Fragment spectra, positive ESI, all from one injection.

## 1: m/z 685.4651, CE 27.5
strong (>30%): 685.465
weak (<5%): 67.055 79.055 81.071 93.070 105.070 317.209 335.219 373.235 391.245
Likely formula C39H66O8 ([M+Na]+, ion C39H66NaO8+). (p = 0.80).
Assigned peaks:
685.465 C39H66NaO8+ precursor
373.235 C21H34NaO4+
335.219 C18H32NaO4+
317.209 C18H30NaO3+
105.070 C8H9+
93.070 C7H9+
81.071 C6H9+
79.055 C6H7+
67.055 C5H7+

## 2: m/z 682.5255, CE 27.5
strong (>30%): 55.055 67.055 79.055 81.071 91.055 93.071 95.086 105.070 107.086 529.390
Small ions: 107.086 C8H11+, 105.070 C8H9+, 95.086 C7H11+, 91.055 C7H7+. Often a marker: 91.055 (benzyl or tropylium); isomers are possible. Formula: undetermined. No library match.

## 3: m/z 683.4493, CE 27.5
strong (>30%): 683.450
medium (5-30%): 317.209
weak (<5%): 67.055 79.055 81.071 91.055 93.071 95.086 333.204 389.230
Ion formula probably C39H64NaO8+. This spectrum alone may not be enough to confirm it. (p = 0.73).
Assigned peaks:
683.450 C39H64NaO8+ precursor
389.230 C21H34NaO5+
333.204 C18H30NaO4+
317.209 C18H30NaO3+
95.086 C7H11+
93.071 C7H9+
91.055 C7H7+
81.071 C6H9+
79.055 C6H7+
67.055 C5H7+

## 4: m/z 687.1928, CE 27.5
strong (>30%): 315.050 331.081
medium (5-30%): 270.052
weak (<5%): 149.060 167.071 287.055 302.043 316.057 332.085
Ion formula probably C33H35O16+. (p = 0.79).
Assigned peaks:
331.081 C17H15O7+
315.050 C16H11O7+

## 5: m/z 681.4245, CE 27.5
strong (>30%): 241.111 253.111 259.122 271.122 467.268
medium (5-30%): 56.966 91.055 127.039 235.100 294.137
Small ions: 127.039 C6H7O3+, 91.055 C7H7+. Candidate ion formulas, none certain: C36H62N2O8P+ (85% of fragment height). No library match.

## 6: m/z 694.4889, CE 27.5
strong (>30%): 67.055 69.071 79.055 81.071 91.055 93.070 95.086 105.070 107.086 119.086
Small ions: 119.086 C9H11+, 107.086 C8H11+, 105.070 C8H9+, 95.086 C7H11+, 93.070 C7H9+, 91.055 C7H7+. Often a marker: 91.055 (benzyl or tropylium); isomers are possible. Formula: undetermined. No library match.

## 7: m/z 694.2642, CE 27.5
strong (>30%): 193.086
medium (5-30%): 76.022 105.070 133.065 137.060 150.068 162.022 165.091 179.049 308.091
Small ions: 165.091 C10H13O2+, 105.070 C8H9+. Formula: undetermined. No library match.

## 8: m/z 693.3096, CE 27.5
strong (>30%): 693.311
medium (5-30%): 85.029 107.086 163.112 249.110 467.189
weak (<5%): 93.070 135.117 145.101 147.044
Small ions: 163.112 C11H15O+, 135.117 C10H15+, 107.086 C8H11+, 93.070 C7H9+, 85.029 C4H5O2+. Formula: undetermined. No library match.

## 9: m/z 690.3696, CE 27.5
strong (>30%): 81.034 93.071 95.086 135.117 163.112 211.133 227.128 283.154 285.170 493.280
A weak lead: MGDG 24:5;O4, C33H52O14, [M+NH4]+. (p = 0.52).
Assigned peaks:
493.280 C27H41O8+
285.170 C15H25O5+
283.154 C15H23O5+
227.128 C12H19O4+
211.133 C12H19O3+
163.112 C11H15O+
135.117 C10H15+
95.086 C7H11+
93.071 C7H9+
81.034 C5H5O+

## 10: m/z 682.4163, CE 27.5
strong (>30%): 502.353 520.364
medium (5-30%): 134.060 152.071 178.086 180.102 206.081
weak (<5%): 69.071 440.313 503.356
Likely formula C36H59NO11 ([M+H]+, ion C36H60NO11+). (p = 0.83).
Assigned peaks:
520.364 C30H50NO6+
502.353 C30H48NO5+
206.081 C11H12NO3+
180.102 C10H14NO2+
178.086 C10H12NO2+
152.071 C8H10NO2+
134.060 C8H8NO+

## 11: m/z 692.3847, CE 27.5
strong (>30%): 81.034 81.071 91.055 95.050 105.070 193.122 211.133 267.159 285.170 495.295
A weak lead: MGDG 24:4;O4, C33H54O14, [M+NH4]+. (p = 0.56).
Assigned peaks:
495.295 C27H43O8+
285.170 C15H25O5+
267.159 C15H23O4+
211.133 C12H19O3+
193.122 C12H17O2+
105.070 C8H9+
95.050 C6H7O+
91.055 C7H7+
81.071 C6H9+
81.034 C5H5O+

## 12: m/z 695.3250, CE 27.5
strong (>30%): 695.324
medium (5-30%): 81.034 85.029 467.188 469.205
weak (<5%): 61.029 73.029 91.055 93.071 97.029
Ion formula probably C33H52NaO14+. (p = 0.56).
Assigned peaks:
695.324 C33H52NaO14+ precursor
469.205 C21H34NaO10+
97.029 C5H5O2+
93.071 C7H9+
91.055 C7H7+
85.029 C4H5O2+
81.034 C5H5O+
73.029 C3H5O2+
61.029 C2H5O2+

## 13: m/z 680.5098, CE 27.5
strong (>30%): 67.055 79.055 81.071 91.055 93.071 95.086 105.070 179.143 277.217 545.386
Ion formula probably C39H70NO8+. (p = 0.59).
Assigned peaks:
277.217 C18H29O2+
179.143 C12H19O+
105.070 C8H9+
95.086 C7H11+
93.071 C7H9+
91.055 C7H7+
81.071 C6H9+
79.055 C6H7+
67.055 C5H7+

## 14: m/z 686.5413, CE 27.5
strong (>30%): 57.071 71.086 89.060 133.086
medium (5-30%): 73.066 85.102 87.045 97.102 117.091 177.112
Tentatively CCCCCCCCCCCCCCCOCCOCCOCCOCCOCCOCCOCCOCCOCCOCCO or a related isomer (C35H72O11, [M+NH4]+). Likely class: Organooxygen compounds. (p = 0.52).
Structure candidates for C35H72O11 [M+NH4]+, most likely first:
CCCCCCCCCCCCCCCOCCOCCOCCOCCOCCOCCOCCOCCOCCOCCO 40%
none of these 60%
Assigned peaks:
177.112 C8H17O4+
133.086 C6H13O3+
117.091 C6H13O2+
97.102 C7H13+
89.060 C4H9O2+
87.045 C4H7O2+
85.102 C6H13+
73.066 C4H9O+
71.086 C5H11+
57.071 C4H9+

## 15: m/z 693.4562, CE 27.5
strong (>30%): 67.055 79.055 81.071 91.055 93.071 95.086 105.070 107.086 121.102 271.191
Small ions: 121.102 C9H13+, 107.086 C8H11+, 105.070 C8H9+, 95.086 C7H11+, 93.071 C7H9+, 91.055 C7H7+. Often a marker: 91.055 (benzyl or tropylium); isomers are possible. Formula: undetermined. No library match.

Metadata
Study organism: Phyllostachys edulis
MS platform: Q Exactive
Study: Reference metabolome of Phyllostachys edulis, several tissues, redundant spectra removed
